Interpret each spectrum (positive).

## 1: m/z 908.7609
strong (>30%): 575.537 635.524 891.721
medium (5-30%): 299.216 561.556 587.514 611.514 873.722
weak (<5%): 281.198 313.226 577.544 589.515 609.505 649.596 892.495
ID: Ion formula C58H102NO6+; adduct and structure open. Elutes at 4134 s.

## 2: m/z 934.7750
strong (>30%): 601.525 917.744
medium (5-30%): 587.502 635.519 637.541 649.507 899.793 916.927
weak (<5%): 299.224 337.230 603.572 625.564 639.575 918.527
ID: Best ion formula, uncertain: C60H104NO6+. This scan alone may not settle the call. Elutes at 4137 s.

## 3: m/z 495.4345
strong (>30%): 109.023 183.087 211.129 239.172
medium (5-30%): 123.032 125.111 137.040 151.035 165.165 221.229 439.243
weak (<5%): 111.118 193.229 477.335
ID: Ion formula C31H59O4+; adduct and structure open. This scan alone may not settle the call. Some main peaks are unassigned, so the spectrum may be mixed. Elutes at 4141 s.

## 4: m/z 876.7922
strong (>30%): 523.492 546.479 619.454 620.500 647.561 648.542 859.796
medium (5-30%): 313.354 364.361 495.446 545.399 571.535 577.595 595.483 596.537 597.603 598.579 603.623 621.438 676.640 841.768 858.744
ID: Best ion formula, uncertain: C55H106NO6+. Elutes at 4142 s.

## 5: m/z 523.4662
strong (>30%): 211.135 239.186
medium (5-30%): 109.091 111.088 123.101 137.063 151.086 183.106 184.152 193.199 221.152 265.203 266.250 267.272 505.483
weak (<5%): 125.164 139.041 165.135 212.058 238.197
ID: Ion formula C33H63O4+; adduct and structure open. This scan alone may not settle the call. Elutes at 4142 s.

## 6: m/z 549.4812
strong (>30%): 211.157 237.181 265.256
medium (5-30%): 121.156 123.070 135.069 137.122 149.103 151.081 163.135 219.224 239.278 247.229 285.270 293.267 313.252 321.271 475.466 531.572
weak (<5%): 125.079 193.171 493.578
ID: Ion formula C35H65O4+; adduct and structure open. This scan alone may not settle the call. Elutes at 4145 s.

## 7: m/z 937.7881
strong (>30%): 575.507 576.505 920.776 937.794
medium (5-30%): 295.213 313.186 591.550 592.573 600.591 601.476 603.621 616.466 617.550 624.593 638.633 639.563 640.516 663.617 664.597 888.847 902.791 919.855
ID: Best ion formula, uncertain: C59H105N2O6+. This ion alone may not settle the call. Elutes at 4147 s.

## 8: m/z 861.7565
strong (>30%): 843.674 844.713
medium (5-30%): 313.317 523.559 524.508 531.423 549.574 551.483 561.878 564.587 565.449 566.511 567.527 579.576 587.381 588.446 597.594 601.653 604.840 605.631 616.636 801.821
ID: Best ion formula, uncertain: C53H101N2O6+. This ion alone may not settle the call. Elutes at 4149 s.

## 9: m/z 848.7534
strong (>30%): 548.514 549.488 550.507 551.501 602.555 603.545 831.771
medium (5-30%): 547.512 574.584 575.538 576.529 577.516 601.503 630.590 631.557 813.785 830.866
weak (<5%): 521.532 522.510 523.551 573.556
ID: Best ion formula, uncertain: C53H100NO6+. The selected precursor is its M+2 isotope peak. Elutes at 4152 s.

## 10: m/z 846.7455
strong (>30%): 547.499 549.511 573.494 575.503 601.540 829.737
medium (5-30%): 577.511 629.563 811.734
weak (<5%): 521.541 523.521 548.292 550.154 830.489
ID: Best ion formula, uncertain: C53H100NO6+. Elutes at 4161 s.

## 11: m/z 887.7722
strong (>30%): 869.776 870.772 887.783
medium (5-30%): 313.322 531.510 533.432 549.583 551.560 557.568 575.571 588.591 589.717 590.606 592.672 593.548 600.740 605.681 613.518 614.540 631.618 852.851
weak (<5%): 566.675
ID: Best ion formula, uncertain: C55H103N2O6+. This ion alone may not settle the call. Elutes at 4163 s.

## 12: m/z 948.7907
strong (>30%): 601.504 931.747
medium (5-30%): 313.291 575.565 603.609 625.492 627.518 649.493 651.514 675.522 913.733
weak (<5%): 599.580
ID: Ion formula C61H106NO6+; adduct and structure open. This scan alone may not settle the call. Some main peaks are unassigned, so the spectrum may be mixed. Elutes at 4166 s.

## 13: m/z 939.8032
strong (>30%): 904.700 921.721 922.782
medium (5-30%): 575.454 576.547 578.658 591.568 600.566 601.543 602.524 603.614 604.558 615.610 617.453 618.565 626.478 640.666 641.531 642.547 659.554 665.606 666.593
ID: Best ion formula, uncertain: C59H107N2O6+. This ion alone may not settle the call. (p = 0.60). Elutes at 4170 s.
Fragment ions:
  576.547: C41H70N+
  591.568: C39H75O3+
  600.566: C40H74NO2+
  602.524: C39H70O4+•
  603.614: C40H79N2O+
  618.565: C39H74N2O3+•
  659.554: C42H75O5+
  922.782: C59H104NO6+ (loss of NH3)

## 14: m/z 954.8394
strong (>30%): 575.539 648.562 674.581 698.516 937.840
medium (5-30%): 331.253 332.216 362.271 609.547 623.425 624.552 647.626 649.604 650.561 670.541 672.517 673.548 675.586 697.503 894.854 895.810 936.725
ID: Best ion formula, uncertain: C61H112NO6+. Elutes at 4171 s.

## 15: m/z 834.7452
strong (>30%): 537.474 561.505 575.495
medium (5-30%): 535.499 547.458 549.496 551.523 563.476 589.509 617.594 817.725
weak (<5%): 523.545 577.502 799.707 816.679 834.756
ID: Ion formula C52H100NO6+; adduct and structure open. Elutes at 4181 s.

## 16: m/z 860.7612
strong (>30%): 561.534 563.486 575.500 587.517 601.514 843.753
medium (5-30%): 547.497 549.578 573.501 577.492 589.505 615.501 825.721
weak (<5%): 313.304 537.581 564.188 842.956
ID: Ion formula C54H102NO6+; adduct and structure open. Elutes at 4184 s.

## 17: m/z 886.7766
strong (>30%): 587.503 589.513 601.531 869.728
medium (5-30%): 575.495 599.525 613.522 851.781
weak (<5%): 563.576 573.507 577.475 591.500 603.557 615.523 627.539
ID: Ion formula C56H104NO6+; adduct and structure open. Elutes at 4188 s.

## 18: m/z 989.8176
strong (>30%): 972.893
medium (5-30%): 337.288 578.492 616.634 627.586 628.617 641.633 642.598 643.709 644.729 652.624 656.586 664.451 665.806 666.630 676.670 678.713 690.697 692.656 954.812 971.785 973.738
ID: Best ion formula, uncertain: C63H109N2O6+. This ion alone may not settle the call. Elutes at 4188 s.

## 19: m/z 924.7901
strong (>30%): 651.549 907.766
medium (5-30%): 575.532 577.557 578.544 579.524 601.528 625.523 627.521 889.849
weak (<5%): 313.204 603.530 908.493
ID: Best ion formula, uncertain: C59H106NO6+. Elutes at 4190 s.
Fragment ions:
  578.544: C37H72NO3+
  651.549: C40H75O6+
  907.766: C59H103O6+ (loss of NH3)

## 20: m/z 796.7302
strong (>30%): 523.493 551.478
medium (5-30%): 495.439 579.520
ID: Best ion formula, uncertain: C49H98NO6+. Class: Glycerolipids. (p = 0.81). Elutes at 4193 s.

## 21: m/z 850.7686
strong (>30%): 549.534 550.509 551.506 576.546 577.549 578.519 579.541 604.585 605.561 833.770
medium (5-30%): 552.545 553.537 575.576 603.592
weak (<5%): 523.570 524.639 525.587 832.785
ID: Best ion formula, uncertain: C53H102NO6+. The selected precursor is its M+2 isotope peak. Elutes at 4196 s.

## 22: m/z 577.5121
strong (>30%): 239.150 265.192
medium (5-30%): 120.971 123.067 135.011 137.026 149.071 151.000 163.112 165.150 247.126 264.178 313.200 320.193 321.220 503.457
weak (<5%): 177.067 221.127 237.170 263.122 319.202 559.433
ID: Ion formula C37H69O4+; adduct and structure open. This scan alone may not settle the call. Elutes at 4200 s.

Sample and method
Species: Mus musculus
Method: LC-MS/MS lipidomics, HSS T3 column, Velos Orbitrap, positive mode
Strain: C57BL/6J
Material: lung
Project: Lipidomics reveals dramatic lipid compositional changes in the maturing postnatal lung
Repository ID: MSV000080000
